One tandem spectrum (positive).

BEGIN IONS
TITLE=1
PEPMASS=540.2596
193.0860 999 C11H13O3+
105.0703 371 C8H9+
133.0649 366 C9H9O+
161.0598 361 C10H9O2+
91.0548 176 C7H7+
329.1379 119 C19H21O5+
115.0544 70 C9H7+
79.0550 41 C6H7+
103.0548 33
143.0601 30
337.2733 29
481.2313 25
194.0895 22
55.0186 17
146.9816 17
178.0624 17
67.0549 16
118.0417 16
END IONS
Ion formula probably C30H38NO8+. CE 27.5.

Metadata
Species named by the depositors: Sagittaria trifolia
Mass spectrometer: Q Exactive
Study: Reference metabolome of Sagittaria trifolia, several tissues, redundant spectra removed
